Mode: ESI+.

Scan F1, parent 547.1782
SHORT, ≤ 5 %: 447.3447 / 306.0433 / 181.0501 [C9H9O4+] / 151.0389 [C8H7O3+] / 105.8541
MEDIUM, 5–30 %: 385.1250 [C19H22NaO7+] / 367.0993 [C15H20NaO9+] / 177.1113 [C8H17O4+] / 99.0439 [C5H7O2+] / 87.0442 [C4H7O2+]
TALL, > 30 %: 547.1786 [precursor] / 205.0474 [C9H10NaO4+] / 133.0861 [C6H13O3+] / 89.0597 [C4H9O2+]
Annotation: C25H32NaO12+; most likely C25H32O12 as [M+Na]+. No structure assigned. Retention 180 s.
Possible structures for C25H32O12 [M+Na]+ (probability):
  COc1cc(C2Oc3cc(CCCO)cc(OC4OC(CO)C(O)C(O)C4O)c3OC2CO)ccc1O: 8%
  COc1cc(C2Oc3cc(CCCO)cc(O)c3OC2CO)ccc1OC1OC(CO)C(O)C(O)C1O: 7%
  something else: 85%

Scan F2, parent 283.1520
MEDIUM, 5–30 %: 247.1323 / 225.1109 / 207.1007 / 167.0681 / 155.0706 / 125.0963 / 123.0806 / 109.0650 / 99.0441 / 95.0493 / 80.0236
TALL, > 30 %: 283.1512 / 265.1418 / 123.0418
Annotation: Losses from the precursor: H2O to 265.1418. Fragments with one fitting formula: 125.0963 C8H13O+, 99.0441 C5H7O2+. Formula: undetermined. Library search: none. Retention 173 s.

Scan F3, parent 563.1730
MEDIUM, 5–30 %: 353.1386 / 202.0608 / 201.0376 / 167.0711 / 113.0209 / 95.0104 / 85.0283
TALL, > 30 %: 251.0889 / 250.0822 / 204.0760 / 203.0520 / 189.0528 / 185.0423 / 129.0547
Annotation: Candidate ion formulas, none certain: C25H32NaO13+ (91% of fragment height). The first would be C25H32O13 as [M+Na]+. Assuming C25H32NaO13+: main product ions: 353.1386 C21H21O5+, 251.0889 C11H16NaO5+, 203.0520 C6H12NaO6+, 201.0376 C6H10NaO6+, 189.0528 C9H10NaO3+, 185.0423 C6H10NaO5+, 167.0711 C9H11O3+, 129.0547 C6H9O3+, 113.0209 C3H6NaO3+, 95.0104 C3H4NaO2+, 85.0283 C4H5O2+. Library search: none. Retention 166 s.

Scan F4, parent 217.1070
MEDIUM, 5–30 %: 202.0624 / 199.0642 / 156.0571 / 129.0547 [C6H9O3+] / 127.0753 [C7H11O2+] / 101.0598 [C5H9O2+] / 97.1012 [C7H13+] / 83.0857 [C6H11+] / 83.0493 [C5H7O+] / 55.0548 [C4H7+]
TALL, > 30 %: 217.1075 [precursor] / 173.0810 [C8H13O4+] / 155.0704 [C8H11O3+] / 111.0441 [C6H7O2+]
Annotation: [M+H]+ of C10H16O5; best candidate, uncertain: Lactone G (AA-DEG), O=C1CCCCC(=O)OCCOCCO1. Retention 166 s.
Possible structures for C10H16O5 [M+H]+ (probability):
  Lactone G (AA-DEG), O=C1CCCCC(=O)OCCOCCO1: 59%
  something else: 41%

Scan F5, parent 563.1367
SHORT, ≤ 5 %: 366.0858 / 324.1014 / 220.0358 / 205.0484 / 181.0501 [C9H9O4+] / 104.8920 / 103.0391 [C4H7O3+]
MEDIUM, 5–30 %: 221.0418 [C9H10NaO5+] / 177.1121 [C8H17O4+] / 133.0862 [C6H13O3+] / 87.0441 [C4H7O2+]
TALL, > 30 %: 563.1372 [precursor] / 365.0847 [C15H18NaO9+] / 89.0598 [C4H9O2+]
Annotation: Tentatively COc1cc(C(=O)OCC2OC(Oc3c(OC)cc(C(=O)O)cc3OC)C(O)C(O)C2O)cc(OC)c1O or a related isomer (C24H28O14, [M+Na]+). Likely class: Tannins. Retention 169 s.
Possible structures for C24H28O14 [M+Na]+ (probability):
  COc1cc(C(=O)OCC2OC(Oc3c(OC)cc(C(=O)O)cc3OC)C(O)C(O)C2O)cc(OC)c1O: 58%
  COc1cc(C(=O)OCC2OC(OC(=O)c3cc(OC)c(O)c(OC)c3)C(O)C(O)C2O)cc(OC)c1O: 12%
  something else: 30%

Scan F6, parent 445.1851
MEDIUM, 5–30 %: 409.1633 [C24H25O6+] / 285.0760 [C16H13O5+] / 181.0500 [C9H9O4+] / 165.0549 [C9H9O3+] / 153.0547 [C8H9O3+] / 147.0440 [C9H7O2+] / 139.0388 [C7H7O3+]
TALL, > 30 %: 303.0860 [C16H15O6+] / 293.1384 [C16H21O5+] / 275.1278 [C16H19O4+] / 247.1329 [C15H19O3+] / 163.0391 [C9H7O3+] / 151.0390 [C8H7O3+] / 123.0441 [C7H7O2+]
Annotation: C24H29O8+; most likely C24H28O8 as [M+H]+. No structure assigned. Likely class: Flavonoids. Retention 179 s.

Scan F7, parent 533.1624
SHORT, ≤ 5 %: 352.9049 / 205.0470 [C9H10NaO4+] / 181.0490 [C9H9O4+] / 100.0471 / 89.0596 [C4H9O2+] / 67.0537 [C5H7+]
MEDIUM, 5–30 %: 335.0748 / 221.0785 [C10H14NaO4+] / 220.0708 [C10H13NaO4+•] / 189.0522 [C9H10NaO3+] / 101.0597 [C5H9O2+]
TALL, > 30 %: 533.1627 [precursor]
Annotation: C24H30NaO12+; most likely C24H30O12 as [M+Na]+. No structure assigned. Retention 179 s.

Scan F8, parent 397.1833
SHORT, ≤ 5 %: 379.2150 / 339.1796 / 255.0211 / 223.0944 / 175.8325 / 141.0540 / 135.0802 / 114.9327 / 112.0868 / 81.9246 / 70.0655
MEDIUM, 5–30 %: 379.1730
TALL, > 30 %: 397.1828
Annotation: Losses from the precursor: H2O to 379.1730. Fragments with one fitting formula: 112.0868 C5H10N3+, 70.0655 C4H8N+. Candidate ion formulas, none certain: C16H25N6O6+ (62% of fragment height). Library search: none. Retention 165 s.

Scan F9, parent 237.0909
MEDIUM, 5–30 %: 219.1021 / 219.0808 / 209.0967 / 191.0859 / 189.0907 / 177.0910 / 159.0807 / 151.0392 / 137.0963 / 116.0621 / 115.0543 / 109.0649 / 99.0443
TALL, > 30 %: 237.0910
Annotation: Best ion formula, uncertain: C16H13O2+. Retention 169 s.

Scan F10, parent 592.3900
SHORT, ≤ 5 %: 547.3290 / 447.3495 / 279.1489 / 221.1391 / 181.0496 / 137.0601 / 134.0893 / 131.0701 / 107.0706 / 73.0652
MEDIUM, 5–30 %: 177.1126 [C8H17O4+] / 87.0440 [C4H7O2+]
TALL, > 30 %: 133.0860 [C6H13O3+] / 89.0598 [C4H9O2+]
Annotation: C26H58NO13+; most likely C26H54O13 as [M+NH4]+. No structure assigned. Likely class: Organooxygen compounds. Retention 177 s.
Possible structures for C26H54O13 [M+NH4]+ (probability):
  CCOCCOCCOCCOCCOCCOCCOCCOCCOCCOCCOCCOCCO: 43%
  OCCOCCOCCOCCOCCOCCCCOCCOCCOCCOCCOCCOCCO: 5%
  something else: 52%

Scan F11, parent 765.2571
SHORT, ≤ 5 %: 310.3551 / 129.9546 / 123.9240
MEDIUM, 5–30 %: 693.0401 / 679.1685 / 441.1512 [C22H26NaO8+] / 440.1448
TALL, > 30 %: 765.2579 [precursor] / 603.2053 [C28H36NaO13+] / 185.0425 [C6H10NaO5+]
Annotation: Likely Eleutheroside E, COc1cc(C2OCC3C(c4cc(OC)c(OC5OC(CO)C(O)C(O)C5O)c(OC)c4)OCC23)cc(OC)c1OC1OC(CO)C(O)C(O)C1O or a close isomer (C34H46O18, [M+Na]+). Retention 167 s.
Possible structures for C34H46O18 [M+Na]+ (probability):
  Eleutheroside E, COc1cc(C2OCC3C(c4cc(OC)c(OC5OC(CO)C(O)C(O)C5O)c(OC)c4)OCC23)cc(OC)c1OC1OC(CO)C(O)C(O)C1O: 74%
  something else: 26%

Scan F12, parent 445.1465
MEDIUM, 5–30 %: 415.1371 [C20H24NaO8+] / 334.7504 / 248.0661 [C11H13NaO5+•] / 229.9793 / 181.0501 [C9H9O4+] / 163.0395 [C9H7O3+] / 147.1016 [C7H15O3+] / 139.8764 / 133.0854 [C6H13O3+] / 103.0754 [C5H11O2+] / 87.0443 [C4H7O2+] / 59.0496 [C3H7O+]
TALL, > 30 %: 445.1495 [precursor] / 89.0597 [C4H9O2+]
Annotation: C21H26NaO9+; most likely C21H26O9 as [M+Na]+. No structure assigned. Retention 174 s.

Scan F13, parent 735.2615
SHORT, ≤ 5 %: 393.4336 / 189.0527 [C9H10NaO3+] / 181.0496 [C9H9O4+] / 140.0686 / 132.0897 / 131.0856 [C10H11+] / 97.0642 [C6H9O+] / 95.0495 [C6H7O+]
MEDIUM, 5–30 %: 735.2637 [precursor] / 399.1425 / 385.1277 / 219.0632 [C10H12NaO4+] / 81.0337 [C5H5O+]
TALL, > 30 %: 175.0368 [C8H8NaO3+]
Annotation: Best ion formula, uncertain: C37H44NaO14+. Retention 174 s.
Possible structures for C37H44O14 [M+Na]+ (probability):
  COc1cc(C(O)C(CO)Oc2ccc(C(O)C(CO)Oc3ccc(C(O)C(CO)c4ccc(O)c(OC)c4)cc3OC)cc2OC)ccc1O: 13%
  something else: 87%

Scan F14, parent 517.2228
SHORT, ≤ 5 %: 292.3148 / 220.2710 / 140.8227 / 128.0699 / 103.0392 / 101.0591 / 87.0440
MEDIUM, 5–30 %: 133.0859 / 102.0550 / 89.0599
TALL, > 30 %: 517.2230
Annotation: Fragments with one fitting formula: 133.0859 C6H13O3+, 103.0392 C4H7O3+, 102.0550 C4H8NO2+, 89.0599 C4H9O2+, 87.0440 C4H7O2+. Candidate ion formulas, none certain: C19H37N2O14+ (78% of fragment height). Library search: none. Retention 167 s.

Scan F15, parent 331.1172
MEDIUM, 5–30 %: 301.1071 [C17H17O5+] / 285.1092 / 271.0959 [C16H15O4+] / 241.0872 / 221.0601 [C15H9O2+] / 189.1122 / 151.0754 [C9H11O2+]
TALL, > 30 %: 331.1160 [precursor] / 253.0862 [C16H13O3+] / 225.0914 [C15H13O2+] / 161.0597 [C10H9O2+] / 149.0598 [C9H9O2+] / 137.0599 [C8H9O2+] / 125.0961 [C8H13O+]
Annotation: Tentatively Ficusal, COc1cc(C2Oc3c(OC)cc(C=O)cc3C2CO)ccc1O or a related isomer (C18H18O6, [M+H]+). Retention 171 s.
Possible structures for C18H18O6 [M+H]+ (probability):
  Ficusal, COc1cc(C2Oc3c(OC)cc(C=O)cc3C2CO)ccc1O: 34%
  COc1cc(O)cc(C2Oc3c(OC)cc(C=O)cc3C2CO)c1: 10%
  something else: 56%

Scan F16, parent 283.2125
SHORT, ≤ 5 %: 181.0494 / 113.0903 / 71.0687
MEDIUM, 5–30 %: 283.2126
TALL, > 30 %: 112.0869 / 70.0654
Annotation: Fragments with one fitting formula: 112.0869 C5H10N3+, 70.0654 C4H8N+. Candidate ion formulas, none certain: C14H27N4O2+ (83% of fragment height). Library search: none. Retention 177 s.

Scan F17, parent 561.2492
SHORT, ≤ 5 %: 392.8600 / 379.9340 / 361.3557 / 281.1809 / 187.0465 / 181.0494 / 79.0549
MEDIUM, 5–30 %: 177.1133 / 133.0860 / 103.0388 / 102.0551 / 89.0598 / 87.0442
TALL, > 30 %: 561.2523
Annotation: Fragments with one fitting formula: 133.0860 C6H13O3+, 103.0388 C4H7O3+, 102.0551 C4H8NO2+, 89.0598 C4H9O2+, 87.0442 C4H7O2+, 79.0549 C6H7+. Formula: undetermined. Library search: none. Retention 174 s.

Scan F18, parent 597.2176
SHORT, ≤ 5 %: 219.1019 [C13H15O3+] / 159.0805 [C11H11O+]
MEDIUM, 5–30 %: 418.1590 / 399.1450 [C22H23O7+] / 387.1455 [C21H23O7+] / 263.0913 [C14H15O5+] / 221.0806 [C12H13O4+] / 187.0755 [C12H11O2+] / 127.0392 [C6H7O3+] / 107.0493 [C7H7O+]
TALL, > 30 %: 417.1547 [C22H25O8+] / 233.0808 [C13H13O4+] / 181.0497 [C9H9O4+] / 167.0703 [C9H11O3+]
Annotation: Tentatively COc1cc(C(=O)C2COC(c3cc(OC)c(OC4OC(CO)C(O)C(O)C4O)c(OC)c3)C2CO)cc(OC)c1O or a related isomer (C28H36O14, [M+H]+). Likely class: Lignan glycosides. Retention 180 s.

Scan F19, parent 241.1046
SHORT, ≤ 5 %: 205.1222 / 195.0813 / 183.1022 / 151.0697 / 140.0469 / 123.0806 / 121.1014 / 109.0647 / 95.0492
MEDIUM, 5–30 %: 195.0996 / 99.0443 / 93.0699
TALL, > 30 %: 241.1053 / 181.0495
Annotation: Best ion formula, uncertain: C10H18NaO5+. A better scan would help confirm this. Retention 178 s.

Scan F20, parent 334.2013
SHORT, ≤ 5 %: 317.1942 / 298.1796 [C19H24NO2+] / 288.1959 [C18H26NO2+] / 273.1713 / 260.1647 [C16H22NO2+] / 248.1646 [C15H22NO2+] / 230.1548 / 172.1335 [C9H18NO2+] / 154.1222 / 99.0440
MEDIUM, 5–30 %: 278.1749 [C16H24NO3+] / 272.1646 [C17H22NO2+]
TALL, > 30 %: 334.2012 [precursor] / 316.1909 [C19H26NO3+]
Annotation: [M+H]+ of C19H27NO4; best candidate, uncertain: Drotebanol, COc1ccc2c(c1OC)C13CCN(C)C(C2)C1(O)CCC(O)C3. Retention 165 s.
Possible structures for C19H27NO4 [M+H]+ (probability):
  Drotebanol, COc1ccc2c(c1OC)C13CCN(C)C(C2)C1(O)CCC(O)C3: 60%
  Methiosetin, CC(O)C1C(=O)C(=C(O)C2C(C)C=CC3CCCCC32)C(=O)N1C: 8%
  something else: 32%

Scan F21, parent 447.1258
MEDIUM, 5–30 %: 294.1418 / 275.1289 [C16H19O4+] / 247.1337 [C15H19O3+] / 220.0349 [C9H9NaO5+•] / 153.0551 [C8H9O3+] / 152.0424
TALL, > 30 %: 447.1248 [precursor] / 276.1325 [C14H21NaO4+•] / 248.1367 / 181.0494 [C9H9O4+] / 163.0390 [C9H7O3+] / 151.0389 [C8H7O3+] / 124.0475 / 123.0441 [C7H7O2+]
Annotation: Best ion formula, uncertain: C20H24NaO10+. A better scan would help confirm this. Retention 177 s.

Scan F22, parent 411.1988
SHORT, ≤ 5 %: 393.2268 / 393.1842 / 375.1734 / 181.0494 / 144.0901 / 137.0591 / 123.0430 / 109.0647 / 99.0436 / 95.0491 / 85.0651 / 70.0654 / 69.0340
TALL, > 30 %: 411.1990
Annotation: Fragments with one fitting formula: 109.0647 C7H9O+, 95.0491 C6H7O+, 85.0651 C5H9O+, 70.0654 C4H8N+, 69.0340 C4H5O+. Formula: undetermined. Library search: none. Retention 175 s.

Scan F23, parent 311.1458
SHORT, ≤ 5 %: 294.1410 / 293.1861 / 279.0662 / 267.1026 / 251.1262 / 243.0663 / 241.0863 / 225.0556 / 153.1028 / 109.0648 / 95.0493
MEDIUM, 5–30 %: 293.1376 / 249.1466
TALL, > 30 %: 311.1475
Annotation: The ion is C14H24NaO6+. A better scan would help confirm this. Retention 170 s.

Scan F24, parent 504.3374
SHORT, ≤ 5 %: 504.3386 [precursor] / 492.4067 / 283.1751 / 221.1388 / 175.0967 / 134.0895 / 131.0702 / 107.0704 / 90.0633
MEDIUM, 5–30 %: 459.2802 [C20H43O11+] / 177.1123 [C8H17O4+] / 87.0442 [C4H7O2+]
TALL, > 30 %: 133.0860 [C6H13O3+] / 89.0598 [C4H9O2+]
Annotation: [M+NH4]+ of C22H46O11; best candidate, uncertain: CCOCCOCCOCCOCCOCCOCCOCCOCCOCCOCCO. Likely class: Organooxygen compounds. Retention 164 s.
Possible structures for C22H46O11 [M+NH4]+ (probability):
  CCOCCOCCOCCOCCOCCOCCOCCOCCOCCOCCO: 64%
  OCCOCCOCCOCCOCCCCOCCOCCOCCOCCOCCO: 3%
  something else: 33%

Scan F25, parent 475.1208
MEDIUM, 5–30 %: 429.1020 / 279.0867 [C14H15O6+] / 205.0468 [C9H10NaO4+] / 189.0535 / 181.0492 [C9H9O4+] / 178.7811 / 164.1903 / 78.8828
TALL, > 30 %: 445.1485 / 250.0812 [C11H15NaO5+•] / 249.0734 [C11H14NaO5+] / 248.0655 [C11H13NaO5+•] / 89.0598 [C4H9O2+] / 59.0494 [C3H7O+]
Annotation: Best ion formula, uncertain: C21H24NaO11+. Retention 181 s.

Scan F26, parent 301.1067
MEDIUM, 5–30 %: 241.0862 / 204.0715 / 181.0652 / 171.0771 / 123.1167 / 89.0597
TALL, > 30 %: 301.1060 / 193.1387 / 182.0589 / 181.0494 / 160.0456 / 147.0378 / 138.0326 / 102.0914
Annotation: The ion is C17H17O5+. A better scan would help confirm this. Retention 176 s.

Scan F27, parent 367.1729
SHORT, ≤ 5 %: 349.2005 / 349.1629 [C17H26NaO6+] / 348.1842 / 309.1328 / 266.0808 / 251.1257 [C12H20NaO4+] / 223.0958 [C12H15O4+] / 211.0943 [C9H16NaO4+] / 195.0628 [C8H12NaO4+] / 109.0652 [C7H9O+] / 85.0648 [C5H9O+] / 70.0655
MEDIUM, 5–30 %: 309.1669 [C15H26NaO5+]
TALL, > 30 %: 367.1722 [precursor]
Annotation: Best ion formula, uncertain: C17H28NaO7+. Retention 165 s.

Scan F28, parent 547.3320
SHORT, ≤ 5 %: 447.3457 / 134.0894 / 131.0705 / 107.0704 / 90.0630 / 73.0652
MEDIUM, 5–30 %: 177.1123 [C8H17O4+] / 87.0442 [C4H7O2+]
TALL, > 30 %: 133.0860 [C6H13O3+] / 89.0598 [C4H9O2+]
Annotation: Likely dodecaethylene glycol, OCCOCCOCCOCCOCCOCCOCCOCCOCCOCCOCCOCCO or a close isomer (C24H50O13, [M+H]+). Likely class: Organooxygen compounds. Retention 177 s.
Possible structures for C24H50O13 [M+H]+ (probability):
  dodecaethylene glycol, OCCOCCOCCOCCOCCOCCOCCOCCOCCOCCOCCOCCO: 42%
  something else: 58%

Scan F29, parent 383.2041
SHORT, ≤ 5 %: 335.1827 [C17H28NaO5+] / 325.1615 [C15H26NaO6+] / 307.1510 [C15H24NaO5+] / 295.1515 [C14H24NaO5+] / 283.1514 [C13H24NaO5+] / 267.1195 [C12H20NaO5+] / 223.0957 / 211.0932 [C9H16NaO4+] / 181.0499 [C9H9O4+] / 167.0698 [C9H11O3+] / 123.0419 [C5H8NaO2+] / 85.0651 [C5H9O+]
MEDIUM, 5–30 %: 365.1951 [C18H30NaO6+]
TALL, > 30 %: 383.2050 [precursor]
Annotation: Best ion formula, uncertain: C18H32NaO7+. Retention 174 s.

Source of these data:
Acquired on: Q Exactive
Run details: run type: blank; method: C18 RP-UHPLC Q Exactive positive
Dataset: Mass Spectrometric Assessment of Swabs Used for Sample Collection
Tags: Swab, metabolomics, GNPS, feces
